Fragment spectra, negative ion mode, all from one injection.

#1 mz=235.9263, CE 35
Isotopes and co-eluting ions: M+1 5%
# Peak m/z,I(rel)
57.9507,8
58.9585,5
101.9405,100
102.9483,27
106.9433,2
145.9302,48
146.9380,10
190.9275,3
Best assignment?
Reads as inorganic or metal-containing ion. Confidence 0.80. tR 88 s.

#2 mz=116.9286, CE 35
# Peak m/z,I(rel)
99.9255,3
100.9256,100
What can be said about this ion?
Reads as inorganic or metal-containing ion. Confidence 0.80. tR 88 s.

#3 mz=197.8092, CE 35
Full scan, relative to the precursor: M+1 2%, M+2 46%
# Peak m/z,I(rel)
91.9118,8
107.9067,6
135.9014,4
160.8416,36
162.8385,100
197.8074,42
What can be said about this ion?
Reads as inorganic or metal-containing ion. Confidence 0.65. tR 88 s.

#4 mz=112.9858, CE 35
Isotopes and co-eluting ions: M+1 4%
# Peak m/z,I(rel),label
68.9954,100,CF3- loss of CO2
69.0342,3,
112.9851,4,precursor
Best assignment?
[M-H]- of C2HF3O2; a weak lead is Trifluoroacetic acid, O=C(O)C(F)(F)F or something close to it. Class: Carboxylic acids and derivatives. Confidence 0.52. tR 89 s.
Structure candidates for C2HF3O2 [M-H]-, most likely first: Trifluoroacetic acid, O=C(O)C(F)(F)F, p=49%; none of these, p=51%

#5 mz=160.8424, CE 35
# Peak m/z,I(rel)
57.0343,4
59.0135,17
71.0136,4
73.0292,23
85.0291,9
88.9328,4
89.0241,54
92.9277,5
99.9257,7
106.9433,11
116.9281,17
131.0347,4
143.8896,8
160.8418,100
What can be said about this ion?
Not annotated. tR 90 s.

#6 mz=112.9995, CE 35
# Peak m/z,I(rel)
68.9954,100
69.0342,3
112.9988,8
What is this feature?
Composition C3HN2O3-; not identified further. Much of the strong signal is not assigned to this ion. The spectrum may be mixed. tR 90 s.

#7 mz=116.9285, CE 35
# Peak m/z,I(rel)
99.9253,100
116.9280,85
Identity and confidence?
Reads as inorganic or metal-containing ion. A better scan would help confirm this. Confidence 0.78. tR 91 s.

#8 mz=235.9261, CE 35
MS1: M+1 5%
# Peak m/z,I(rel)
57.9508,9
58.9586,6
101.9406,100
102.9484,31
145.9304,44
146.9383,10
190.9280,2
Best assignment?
Reads as inorganic or metal-containing ion. Confidence 0.80. tR 92 s.

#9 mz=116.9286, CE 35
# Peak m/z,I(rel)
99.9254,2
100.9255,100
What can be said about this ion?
Reads as inorganic or metal-containing ion. Confidence 0.80. tR 92 s.

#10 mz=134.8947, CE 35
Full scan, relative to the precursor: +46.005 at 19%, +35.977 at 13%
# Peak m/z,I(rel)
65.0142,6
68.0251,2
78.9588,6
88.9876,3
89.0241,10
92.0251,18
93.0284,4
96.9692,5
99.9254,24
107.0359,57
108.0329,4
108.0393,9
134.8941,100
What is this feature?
No annotation. tR 92 s.

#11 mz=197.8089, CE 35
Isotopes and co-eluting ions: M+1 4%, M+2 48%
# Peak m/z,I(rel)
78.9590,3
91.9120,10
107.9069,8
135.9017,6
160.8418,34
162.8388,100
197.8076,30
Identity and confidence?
Reads as inorganic or metal-containing ion. Confidence 0.80. tR 92 s.

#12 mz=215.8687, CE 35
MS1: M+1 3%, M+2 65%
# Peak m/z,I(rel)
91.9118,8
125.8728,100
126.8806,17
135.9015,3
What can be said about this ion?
Reads as inorganic or metal-containing ion. Confidence 0.80. tR 93 s.

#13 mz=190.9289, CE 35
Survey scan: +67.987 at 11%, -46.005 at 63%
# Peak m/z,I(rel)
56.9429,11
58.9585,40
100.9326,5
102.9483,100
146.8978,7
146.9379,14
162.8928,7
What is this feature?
Reads as inorganic or metal-containing ion. Confidence 0.80. tR 93 s.

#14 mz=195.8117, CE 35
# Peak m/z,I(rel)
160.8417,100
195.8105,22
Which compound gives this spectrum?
Reads as inorganic or metal-containing ion. Confidence 0.80. tR 93 s.

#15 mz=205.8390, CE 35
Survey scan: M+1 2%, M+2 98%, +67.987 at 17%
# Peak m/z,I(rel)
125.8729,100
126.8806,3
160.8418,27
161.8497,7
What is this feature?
Reads as inorganic or metal-containing ion. Confidence 0.80. tR 93 s.

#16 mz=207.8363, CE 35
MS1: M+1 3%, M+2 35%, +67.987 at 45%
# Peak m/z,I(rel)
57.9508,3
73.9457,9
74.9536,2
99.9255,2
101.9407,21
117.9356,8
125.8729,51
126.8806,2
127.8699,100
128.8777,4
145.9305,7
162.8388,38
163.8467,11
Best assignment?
Reads as inorganic or metal-containing ion. Confidence 0.80. tR 94 s.

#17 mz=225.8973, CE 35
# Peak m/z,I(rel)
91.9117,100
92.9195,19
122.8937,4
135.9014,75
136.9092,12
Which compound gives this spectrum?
Reads as inorganic or metal-containing ion. Confidence 0.80. tR 94 s.

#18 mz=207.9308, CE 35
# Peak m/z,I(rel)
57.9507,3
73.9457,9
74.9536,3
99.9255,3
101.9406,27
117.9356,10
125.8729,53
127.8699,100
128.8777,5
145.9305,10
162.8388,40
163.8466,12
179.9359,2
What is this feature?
Reads as inorganic or metal-containing ion. Confidence 0.80. The spectrum may be mixed. tR 94 s.

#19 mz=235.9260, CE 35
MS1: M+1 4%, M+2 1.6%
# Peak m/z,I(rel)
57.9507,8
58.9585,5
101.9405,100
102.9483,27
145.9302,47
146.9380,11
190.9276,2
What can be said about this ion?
Reads as inorganic or metal-containing ion. Confidence 0.80. tR 95 s.

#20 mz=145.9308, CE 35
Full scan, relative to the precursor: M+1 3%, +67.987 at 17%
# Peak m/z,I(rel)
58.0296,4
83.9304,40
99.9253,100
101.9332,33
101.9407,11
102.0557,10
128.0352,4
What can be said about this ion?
Reads as inorganic or metal-containing ion. Confidence 0.80. tR 95 s.

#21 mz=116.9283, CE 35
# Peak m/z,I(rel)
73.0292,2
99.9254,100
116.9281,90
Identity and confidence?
Reads as inorganic or metal-containing ion. A better scan would help confirm this. Confidence 0.78. tR 95 s.

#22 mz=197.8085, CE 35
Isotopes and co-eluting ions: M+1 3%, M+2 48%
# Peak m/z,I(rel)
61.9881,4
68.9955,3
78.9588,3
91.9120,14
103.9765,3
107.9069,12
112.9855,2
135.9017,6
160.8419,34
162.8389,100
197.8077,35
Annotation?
Reads as inorganic or metal-containing ion. Confidence 0.80. tR 95 s.

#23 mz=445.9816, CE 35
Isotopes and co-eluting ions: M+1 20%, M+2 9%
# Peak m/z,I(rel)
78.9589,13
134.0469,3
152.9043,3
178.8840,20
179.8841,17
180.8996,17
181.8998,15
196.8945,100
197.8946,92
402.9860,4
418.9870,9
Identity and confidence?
Reads as inorganic or metal-containing ion. Confidence 0.80. tR 98 s.

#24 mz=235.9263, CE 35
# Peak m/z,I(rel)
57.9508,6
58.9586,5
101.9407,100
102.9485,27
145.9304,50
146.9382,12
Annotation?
Reads as inorganic or metal-containing ion. Confidence 0.80. tR 98 s.

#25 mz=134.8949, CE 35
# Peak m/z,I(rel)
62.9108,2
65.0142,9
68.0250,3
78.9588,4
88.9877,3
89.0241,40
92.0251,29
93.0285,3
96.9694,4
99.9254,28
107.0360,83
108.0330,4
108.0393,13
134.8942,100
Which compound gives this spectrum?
Not annotated. The spectrum may be mixed. tR 98 s.

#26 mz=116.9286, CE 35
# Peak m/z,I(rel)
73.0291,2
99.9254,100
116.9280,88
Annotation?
Reads as inorganic or metal-containing ion. A better scan would help confirm this. Confidence 0.78. tR 99 s.

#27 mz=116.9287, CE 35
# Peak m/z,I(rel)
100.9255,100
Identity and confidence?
Reads as inorganic or metal-containing ion. Confidence 0.80. tR 100 s.

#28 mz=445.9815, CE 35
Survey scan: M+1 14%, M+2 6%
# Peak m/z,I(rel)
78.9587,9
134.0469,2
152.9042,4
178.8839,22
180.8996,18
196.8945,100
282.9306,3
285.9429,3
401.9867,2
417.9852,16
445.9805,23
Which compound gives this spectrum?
Reads as inorganic or metal-containing ion. Confidence 0.80. tR 101 s.

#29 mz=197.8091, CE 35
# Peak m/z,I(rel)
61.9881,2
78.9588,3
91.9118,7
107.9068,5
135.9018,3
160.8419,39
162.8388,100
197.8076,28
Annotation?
Reads as inorganic or metal-containing ion. Confidence 0.80. tR 101 s.

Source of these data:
Species: Homo sapiens
Instrument: Thermo Orbitrap Fusion Lumos Tribrid
Method: reversed-phase negative mode
Material: pre-infusion CD19 CAR-T cells
Clinical group: leukemia
Run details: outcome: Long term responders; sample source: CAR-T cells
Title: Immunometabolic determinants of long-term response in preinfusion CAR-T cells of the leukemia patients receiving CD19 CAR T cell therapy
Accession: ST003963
